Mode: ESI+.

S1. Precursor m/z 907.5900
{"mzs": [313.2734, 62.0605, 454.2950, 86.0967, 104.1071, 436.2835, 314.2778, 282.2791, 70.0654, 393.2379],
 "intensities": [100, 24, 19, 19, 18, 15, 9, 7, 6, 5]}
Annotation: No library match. No formula scored well. Small ions: 104.1071 C5H14NO+, 86.0967 C5H12N+, 62.0605 C2H8NO+. RT = 368 s

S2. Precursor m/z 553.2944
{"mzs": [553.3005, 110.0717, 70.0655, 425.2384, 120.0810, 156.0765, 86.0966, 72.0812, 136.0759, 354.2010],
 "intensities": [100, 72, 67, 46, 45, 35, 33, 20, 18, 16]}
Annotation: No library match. No formula scored well. Small ions: 156.0765 C6H10N3O2+, 120.0810 C8H10N+, 70.0655 C4H8N+. RT = 39 s

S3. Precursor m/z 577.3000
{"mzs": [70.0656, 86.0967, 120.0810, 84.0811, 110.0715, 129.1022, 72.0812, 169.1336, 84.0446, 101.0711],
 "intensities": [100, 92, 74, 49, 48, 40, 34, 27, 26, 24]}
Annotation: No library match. No formula scored well. Small ions: 120.0810 C8H10N+, 86.0967 C5H12N+, 70.0656 C4H8N+. RT = 128 s

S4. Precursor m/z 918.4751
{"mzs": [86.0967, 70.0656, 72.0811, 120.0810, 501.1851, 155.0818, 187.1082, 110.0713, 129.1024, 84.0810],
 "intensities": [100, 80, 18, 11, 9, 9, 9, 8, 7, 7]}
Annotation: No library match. No formula scored well. Small ions: 86.0967 C5H12N+, 72.0811 C4H10N+, 70.0656 C4H8N+. RT = 222 s

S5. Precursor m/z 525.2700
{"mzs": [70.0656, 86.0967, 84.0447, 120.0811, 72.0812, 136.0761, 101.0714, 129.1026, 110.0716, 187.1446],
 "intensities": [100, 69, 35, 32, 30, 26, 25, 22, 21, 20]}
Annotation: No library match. No formula scored well. Small ions: 86.0967 C5H12N+, 84.0447 C4H6NO+, 70.0656 C4H8N+. RT = 136 s

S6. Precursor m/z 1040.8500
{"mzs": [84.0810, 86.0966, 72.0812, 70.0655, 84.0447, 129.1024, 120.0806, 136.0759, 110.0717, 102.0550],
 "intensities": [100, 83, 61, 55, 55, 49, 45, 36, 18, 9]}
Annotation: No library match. No formula scored well. Small ions: 86.0966 C5H12N+, 84.0810 C5H10N+, 72.0812 C4H10N+. RT = 272 s

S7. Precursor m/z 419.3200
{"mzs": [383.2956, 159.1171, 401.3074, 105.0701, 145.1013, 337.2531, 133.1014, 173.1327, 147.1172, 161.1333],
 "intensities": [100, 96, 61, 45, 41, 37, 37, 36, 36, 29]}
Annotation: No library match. No formula scored well. Small ions: 159.1171 C12H15+, 145.1013 C11H13+, 105.0701 C8H9+. RT = 348 s

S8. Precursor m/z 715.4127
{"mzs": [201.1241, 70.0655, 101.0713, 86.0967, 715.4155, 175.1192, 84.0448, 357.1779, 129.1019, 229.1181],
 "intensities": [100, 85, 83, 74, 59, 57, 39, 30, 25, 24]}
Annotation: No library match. No formula scored well. Small ions: 101.0713 C4H9N2O+, 86.0967 C5H12N+, 70.0655 C4H8N+. RT = 133 s

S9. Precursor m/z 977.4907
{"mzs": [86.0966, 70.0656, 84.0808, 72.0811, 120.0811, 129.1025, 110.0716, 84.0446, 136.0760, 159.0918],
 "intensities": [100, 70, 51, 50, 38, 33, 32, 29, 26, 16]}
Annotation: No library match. No formula scored well. Small ions: 86.0966 C5H12N+, 84.0808 C5H10N+, 70.0656 C4H8N+. RT = 283 s

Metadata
Source: Mus musculus
Mass spectrometer: Q Exactive
Preparation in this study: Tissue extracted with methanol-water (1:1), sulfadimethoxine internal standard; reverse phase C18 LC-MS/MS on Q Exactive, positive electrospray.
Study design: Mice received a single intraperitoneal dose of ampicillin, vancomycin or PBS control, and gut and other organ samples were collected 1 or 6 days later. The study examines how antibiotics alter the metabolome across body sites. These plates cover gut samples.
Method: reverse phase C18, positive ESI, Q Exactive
Extract: methanol-water (1:1)
Study: ABX 3D Mouse Plates 1-16
Tags: 3DMouse
